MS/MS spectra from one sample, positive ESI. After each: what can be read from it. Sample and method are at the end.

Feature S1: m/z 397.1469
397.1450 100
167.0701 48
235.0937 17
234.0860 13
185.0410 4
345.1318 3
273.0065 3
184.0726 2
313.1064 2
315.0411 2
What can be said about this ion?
Tentatively Dihydrosyringin, COc1cc(CCCO)cc(OC)c1OC1OC(CO)C(O)C(O)C1O or a related isomer (C17H26O9, [M+Na]+). Eluted at 1.5 min.
Annotated peaks: m/z 167.0701 C9H11O3+ | m/z 185.0410 C6H10NaO5+ | m/z 234.0860 C11H15NaO4+• | m/z 235.0937 C11H16NaO4+ | m/z 397.1450 precursor
Ranked candidates for C17H26O9 [M+Na]+: Dihydrosyringin, COc1cc(CCCO)cc(OC)c1OC1OC(CO)C(O)C(O)C1O 41% | something else 59%

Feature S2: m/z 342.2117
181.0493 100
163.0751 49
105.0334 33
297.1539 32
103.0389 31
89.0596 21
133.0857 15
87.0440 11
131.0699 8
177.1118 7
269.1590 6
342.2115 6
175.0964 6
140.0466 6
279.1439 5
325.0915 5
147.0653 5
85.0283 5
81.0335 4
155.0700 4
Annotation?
Likely formula C14H28O8 ([M+NH4]+, ion C14H32NO8+). Eluted at 1.5 min.
Annotated peaks: m/z 81.0335 C5H5O+ | m/z 85.0283 C4H5O2+ | m/z 87.0440 C4H7O2+ | m/z 89.0596 C4H9O2+ | m/z 103.0389 C4H7O3+ | m/z 105.0334 C7H5O+ | m/z 131.0699 C6H11O3+ | m/z 133.0857 C6H13O3+ | m/z 147.0653 C6H11O4+ | m/z 155.0700 C8H11O3+ | m/z 163.0751 C10H11O2+ | m/z 175.0964 C8H15O4+ | m/z 177.1118 C8H17O4+ | m/z 181.0493 C9H9O4+ | m/z 269.1590 C11H25O7+ (loss of C3H7NO) | m/z 279.1439 C12H23O7+ (loss of C2H9NO) | m/z 297.1539 C12H25O8+ (loss of C2H7N) | m/z 342.2115 precursor
Ranked candidates for C14H28O8 [M+NH4]+: CCOC(=O)COCCOCCOCCOCCOCCO 12% | something else 88%

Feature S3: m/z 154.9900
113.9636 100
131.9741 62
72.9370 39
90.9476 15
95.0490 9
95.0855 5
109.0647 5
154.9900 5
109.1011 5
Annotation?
Likely inorganic or metal-containing ion. Eluted at 1.5 min.

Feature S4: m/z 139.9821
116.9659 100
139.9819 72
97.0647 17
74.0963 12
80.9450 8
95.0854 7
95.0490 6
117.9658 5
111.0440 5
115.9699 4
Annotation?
Not annotated. Eluted at 1.5 min.

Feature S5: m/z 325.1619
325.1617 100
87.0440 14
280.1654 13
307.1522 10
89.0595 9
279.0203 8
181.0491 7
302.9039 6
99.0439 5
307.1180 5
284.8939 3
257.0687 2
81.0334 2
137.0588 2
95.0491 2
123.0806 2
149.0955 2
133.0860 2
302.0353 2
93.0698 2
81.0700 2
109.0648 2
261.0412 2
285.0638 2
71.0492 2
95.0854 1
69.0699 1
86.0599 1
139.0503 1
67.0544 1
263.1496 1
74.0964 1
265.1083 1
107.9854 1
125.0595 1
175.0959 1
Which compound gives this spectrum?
Likely formula C15H26O6 ([M+Na]+, ion C15H26NaO6+). A better scan would help confirm this. Eluted at 1.5 min.
Annotated peaks: m/z 67.0544 C5H7+ | m/z 69.0699 C5H9+ | m/z 71.0492 C4H7O+ | m/z 81.0334 C5H5O+ | m/z 81.0700 C6H9+ | m/z 87.0440 C4H7O2+ | m/z 89.0595 C4H9O2+ | m/z 93.0698 C7H9+ | m/z 95.0491 C6H7O+ | m/z 95.0854 C7H11+ | m/z 99.0439 C5H7O2+ | m/z 109.0648 C7H9O+ | m/z 123.0806 C8H11O+ | m/z 125.0595 C7H9O2+ | m/z 133.0860 C6H13O3+ | m/z 137.0588 C8H9O2+ | m/z 149.0955 C10H13O+ | m/z 175.0959 C8H15O4+ | m/z 263.1496 C12H23O6+ (loss of C3H3Na) | m/z 307.1522 C15H24NaO5+ (loss of H2O) | m/z 325.1617 precursor

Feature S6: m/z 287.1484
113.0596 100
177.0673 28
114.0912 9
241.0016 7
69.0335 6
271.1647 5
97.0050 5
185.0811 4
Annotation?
Tentatively C=C(C)C(=O)OCCOCCOCCOC(=O)C(=C)C (C14H22O6, [M+H]+). Eluted at 1.5 min.
Annotated peaks: m/z 69.0335 C4H5O+ | m/z 113.0596 C6H9O2+ | m/z 185.0811 C9H13O4+
Ranked candidates for C14H22O6 [M+H]+: C=C(C)C(=O)OCCOCCOCCOC(=O)C(=C)C 51% | something else 49%

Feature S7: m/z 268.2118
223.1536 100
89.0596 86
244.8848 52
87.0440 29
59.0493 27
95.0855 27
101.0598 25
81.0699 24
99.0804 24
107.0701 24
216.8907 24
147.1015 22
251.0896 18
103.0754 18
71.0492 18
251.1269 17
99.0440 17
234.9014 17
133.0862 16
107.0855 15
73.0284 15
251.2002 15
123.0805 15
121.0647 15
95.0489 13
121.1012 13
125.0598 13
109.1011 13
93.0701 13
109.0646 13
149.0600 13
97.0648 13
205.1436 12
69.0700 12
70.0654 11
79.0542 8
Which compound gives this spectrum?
Likely formula C12H26O5 ([M+NH4]+, ion C12H30NO5+). Eluted at 1.5 min.
Annotated peaks: m/z 59.0493 C3H7O+ | m/z 69.0700 C5H9+ | m/z 71.0492 C4H7O+ | m/z 73.0284 C3H5O2+ | m/z 79.0542 C6H7+ | m/z 81.0699 C6H9+ | m/z 87.0440 C4H7O2+ | m/z 89.0596 C4H9O2+ | m/z 93.0701 C7H9+ | m/z 95.0489 C6H7O+ | m/z 95.0855 C7H11+ | m/z 97.0648 C6H9O+ | m/z 99.0440 C5H7O2+ | m/z 99.0804 C6H11O+ | m/z 101.0598 C5H9O2+ | m/z 103.0754 C5H11O2+ | m/z 107.0701 C4H11O3+ | m/z 107.0855 C8H11+ | m/z 109.0646 C7H9O+ | m/z 109.1011 C8H13+ | m/z 121.0647 C8H9O+ | m/z 121.1012 C9H13+ | m/z 123.0805 C8H11O+ | m/z 125.0598 C7H9O2+ | m/z 133.0862 C6H13O3+ | m/z 147.1015 C7H15O3+ | m/z 205.1436 C10H21O4+ (loss of C2H9NO) | m/z 223.1536 C10H23O5+ (loss of C2H7N)

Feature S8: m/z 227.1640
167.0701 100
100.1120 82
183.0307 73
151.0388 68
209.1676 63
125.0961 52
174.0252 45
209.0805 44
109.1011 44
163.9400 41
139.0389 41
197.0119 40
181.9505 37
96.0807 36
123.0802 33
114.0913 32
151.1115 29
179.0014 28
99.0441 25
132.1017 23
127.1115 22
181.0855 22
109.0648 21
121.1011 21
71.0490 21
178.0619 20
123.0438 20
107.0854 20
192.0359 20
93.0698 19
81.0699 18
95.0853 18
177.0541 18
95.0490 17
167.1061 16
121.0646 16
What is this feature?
Best ion formula, uncertain: C13H23O3+. A better scan would help confirm this. Some main peaks are unassigned, so the spectrum may be mixed. Eluted at 1.6 min.

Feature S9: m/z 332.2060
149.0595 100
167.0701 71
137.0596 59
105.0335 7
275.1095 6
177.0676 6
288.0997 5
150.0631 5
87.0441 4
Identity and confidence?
Likely formula C16H26O6 ([M+NH4]+, ion C16H30NO6+). A better scan would help confirm this. Eluted at 1.6 min.
Annotated peaks: m/z 87.0441 C4H7O2+ | m/z 105.0335 C7H5O+ | m/z 137.0596 C8H9O2+ | m/z 149.0595 C9H9O2+ | m/z 167.0701 C9H11O3+

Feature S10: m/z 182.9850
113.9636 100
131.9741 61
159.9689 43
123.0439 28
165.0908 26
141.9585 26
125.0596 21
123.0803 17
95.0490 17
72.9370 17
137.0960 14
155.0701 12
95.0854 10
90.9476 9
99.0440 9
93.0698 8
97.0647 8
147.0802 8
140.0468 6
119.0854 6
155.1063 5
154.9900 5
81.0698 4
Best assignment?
Probably not a sample metabolite as such: iron adduct ion, FeC5H7N2O2+. Eluted at 1.6 min.

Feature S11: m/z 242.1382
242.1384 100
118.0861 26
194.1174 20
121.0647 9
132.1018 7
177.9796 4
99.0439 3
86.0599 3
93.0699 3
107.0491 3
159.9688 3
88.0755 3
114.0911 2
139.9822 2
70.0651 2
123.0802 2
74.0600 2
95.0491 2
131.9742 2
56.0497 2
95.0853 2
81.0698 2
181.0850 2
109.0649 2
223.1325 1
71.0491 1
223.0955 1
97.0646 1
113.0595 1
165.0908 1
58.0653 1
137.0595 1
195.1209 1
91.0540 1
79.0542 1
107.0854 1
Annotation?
Likely formula C12H19NO4 ([M+H]+, ion C12H20NO4+). Eluted at 1.6 min.
Annotated peaks: m/z 56.0497 C3H6N+ | m/z 58.0653 C3H8N+ | m/z 70.0651 C4H8N+ | m/z 71.0491 C4H7O+ | m/z 74.0600 C3H8NO+ | m/z 79.0542 C6H7+ | m/z 81.0698 C6H9+ | m/z 86.0599 C4H8NO+ | m/z 88.0755 C4H10NO+ | m/z 91.0540 C7H7+ | m/z 93.0699 C7H9+ | m/z 95.0491 C6H7O+ | m/z 95.0853 C7H11+ | m/z 97.0646 C6H9O+ | m/z 99.0439 C5H7O2+ | m/z 107.0491 C7H7O+ | m/z 107.0854 C8H11+ | m/z 109.0649 C7H9O+ | m/z 113.0595 C6H9O2+ | m/z 114.0911 C6H12NO+ | m/z 118.0861 C5H12NO2+ | m/z 121.0647 C8H9O+ | m/z 123.0802 C8H11O+ | m/z 132.1018 C6H14NO2+ | m/z 137.0595 C8H9O2+ | m/z 165.0908 C10H13O2+ (loss of C2H7NO2) | m/z 181.0850 C10H13O3+ (loss of C2H7NO) | m/z 194.1174 C11H16NO2+ (loss of CH4O2) | m/z 242.1384 precursor

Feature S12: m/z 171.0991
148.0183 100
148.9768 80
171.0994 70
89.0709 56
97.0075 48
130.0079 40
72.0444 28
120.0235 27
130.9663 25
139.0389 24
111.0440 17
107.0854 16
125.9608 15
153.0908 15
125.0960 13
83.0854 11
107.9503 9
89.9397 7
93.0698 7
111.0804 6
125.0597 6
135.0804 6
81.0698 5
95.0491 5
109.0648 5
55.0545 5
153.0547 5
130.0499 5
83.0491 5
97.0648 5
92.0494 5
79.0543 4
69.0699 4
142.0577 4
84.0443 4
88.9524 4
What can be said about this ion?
Low-mass fragments fit 125.0597 C7H9O2+, 111.0440 C6H7O2+, 95.0491 C6H7O+. Eluted at 1.6 min.

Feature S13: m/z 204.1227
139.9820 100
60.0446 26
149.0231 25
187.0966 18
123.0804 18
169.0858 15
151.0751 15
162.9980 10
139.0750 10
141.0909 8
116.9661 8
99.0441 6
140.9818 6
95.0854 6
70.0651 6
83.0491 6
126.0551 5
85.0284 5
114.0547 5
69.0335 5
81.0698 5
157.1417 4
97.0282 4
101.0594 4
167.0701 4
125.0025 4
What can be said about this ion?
Composition C9H18NO4+; not identified further. Some main peaks are unassigned, so the spectrum may be mixed. Eluted at 1.6 min.

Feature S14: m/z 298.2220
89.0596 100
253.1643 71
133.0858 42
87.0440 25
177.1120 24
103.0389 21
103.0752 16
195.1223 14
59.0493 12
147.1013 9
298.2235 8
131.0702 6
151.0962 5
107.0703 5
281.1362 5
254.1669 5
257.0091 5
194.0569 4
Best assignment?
Best ion formula, uncertain: C13H32NO6+. Eluted at 1.7 min.
Annotated peaks: m/z 59.0493 C3H7O+ | m/z 87.0440 C4H7O2+ | m/z 89.0596 C4H9O2+ | m/z 103.0389 C4H7O3+ | m/z 103.0752 C5H11O2+ | m/z 107.0703 C4H11O3+ | m/z 131.0702 C6H11O3+ | m/z 133.0858 C6H13O3+ | m/z 147.1013 C7H15O3+ | m/z 151.0962 C6H15O4+ | m/z 195.1223 C8H19O5+ | m/z 253.1643 C11H25O6+ (loss of C2H7N) | m/z 298.2235 precursor

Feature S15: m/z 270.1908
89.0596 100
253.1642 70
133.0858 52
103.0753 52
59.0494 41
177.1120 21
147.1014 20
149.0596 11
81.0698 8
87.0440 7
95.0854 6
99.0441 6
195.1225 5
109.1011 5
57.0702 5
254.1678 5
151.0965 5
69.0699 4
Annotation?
[M+NH4]+ of C11H24O6, probably 2,5,8,11,14-Pentaoxahexadecan-16-ol, COCCOCCOCCOCCOCCO. Eluted at 1.7 min.
Annotated peaks: m/z 57.0702 C4H9+ | m/z 59.0494 C3H7O+ | m/z 69.0699 C5H9+ | m/z 81.0698 C6H9+ | m/z 87.0440 C4H7O2+ | m/z 89.0596 C4H9O2+ | m/z 95.0854 C7H11+ | m/z 99.0441 C5H7O2+ | m/z 103.0753 C5H11O2+ (*CCOCCOC) | m/z 109.1011 C8H13+ | m/z 133.0858 C6H13O3+ | m/z 147.1014 C7H15O3+ (*CCOCCOCCOC) | m/z 151.0965 C6H15O4+ (*OCCOCCOCCO) | m/z 177.1120 C8H17O4+ (loss of C3H11NO2) | m/z 195.1225 C8H19O5+ (*OCCOCCOCCOCCO) | m/z 253.1642 C11H25O6+ (loss of NH3)
Ranked candidates for C11H24O6 [M+NH4]+: 2,5,8,11,14-Pentaoxahexadecan-16-ol, COCCOCCOCCOCCOCCO 86% | something else 14%

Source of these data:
Source given for the study: built environment
Instrument: Q Exactive
Study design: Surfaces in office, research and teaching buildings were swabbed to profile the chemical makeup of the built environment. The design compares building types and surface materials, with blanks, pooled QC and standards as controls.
Surface location: floor_addIfOfficeOrLab
Material: linoleum surface swab
Setting: office building
Method: C18 positive ESI Q Exactive Plus
Extract: 50% ethanol
Data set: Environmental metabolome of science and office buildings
